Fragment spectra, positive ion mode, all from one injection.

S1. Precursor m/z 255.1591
> 81.0454 14
> 82.0533 100
> 95.0862 28 [C7H11+]
> 97.0655 40 [C6H9O+]
> 99.0449 13 [C5H7O2+]
> 101.0603 29 [C5H9O2+]
> 107.0862 16 [C8H11+]
> 109.0643 47
> 109.1018 15 [C8H13+]
> 110.0720 42
> 111.0446 20 [C6H7O2+]
> 111.0812 15 [C7H11O+]
> 121.1017 18 [C9H13+]
> 123.0809 48 [C8H11O+]
> 125.0601 13 [C7H9O2+]
> 137.0965 41 [C9H13O+]
> 139.0758 49 [C8H11O2+]
> 141.0911 13 [C8H13O2+]
> 149.0965 14 [C10H13O+]
> 159.1172 15 [C12H15+ (C2H8O4 lost)]
> 177.0914 19 [C11H13O2+ (C3H10O2 lost)]
> 179.1070 57 [C11H15O2+ (C3H8O2 lost)]
> 191.1071 16 [C12H15O2+ (C2H8O2 lost)]
> 195.1018 18 [C11H15O3+ (C3H8O lost)]
> 197.0802 16
> 219.1022 16
> 237.1117 15
> 250.0758 15
The ion is C14H23O4+. Another ion of the same compound would help confirm this. Observed at 507 s.

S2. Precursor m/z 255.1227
> 81.0455 16
> 82.0533 100
> 95.0862 25 [C7H11+]
> 97.0655 47 [C6H9O+]
> 101.0604 32 [C5H9O2+]
> 107.0861 14 [C8H11+]
> 109.0645 49 [C7H9O+]
> 109.1016 16 [C8H13+]
> 110.0720 41
> 111.0446 25 [C6H7O2+]
> 111.0811 16 [C7H11O+]
> 121.1016 19 [C9H13+]
> 123.0809 51 [C8H11O+]
> 125.0603 15 [C7H9O2+]
> 137.0964 45 [C9H13O+]
> 139.0757 55 [C8H11O2+]
> 141.0912 15 [C8H13O2+]
> 149.0964 19 [C10H13O+]
> 161.0965 15 [C11H13O+ (C2H6O4 lost)]
> 177.0915 19 [C11H13O2+ (C2H6O3 lost)]
> 177.1277 14 [C12H17O+ (CH2O4 lost)]
> 179.1070 67 [C11H15O2+ (C2H4O3 lost)]
> 191.1072 20 [C12H15O2+ (CH2O2 + H2O lost)]
> 195.1017 20 [C11H15O3+ (C2H4O2 lost)]
> 197.0800 17
> 219.1024 17 [C13H15O3+ (2 H2O lost)]
> 237.1121 17
> 255.1228 17 [precursor]
The ion is C13H19O5+. Observed at 507 s.

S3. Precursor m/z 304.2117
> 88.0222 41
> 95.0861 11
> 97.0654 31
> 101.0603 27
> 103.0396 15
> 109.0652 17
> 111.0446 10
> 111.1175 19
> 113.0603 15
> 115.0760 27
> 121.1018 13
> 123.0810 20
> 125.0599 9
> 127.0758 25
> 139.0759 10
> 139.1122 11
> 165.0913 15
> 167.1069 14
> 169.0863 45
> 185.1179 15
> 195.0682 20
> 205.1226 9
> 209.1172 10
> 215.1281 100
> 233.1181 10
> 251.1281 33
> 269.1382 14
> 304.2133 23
Small ions: 127.0758 C7H11O2+, 121.1018 C9H13+, 115.0760 C6H11O2+, 113.0603 C6H9O2+, 111.1175 C8H15+, 103.0396 C4H7O3+, 101.0603 C5H9O2+, 97.0654 C6H9O+, 95.0861 C7H11+. Observed at 508 s.

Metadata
Source given for the study: environmental samples
Method: amino acid targeted analysis
Material: fracking fluid
Data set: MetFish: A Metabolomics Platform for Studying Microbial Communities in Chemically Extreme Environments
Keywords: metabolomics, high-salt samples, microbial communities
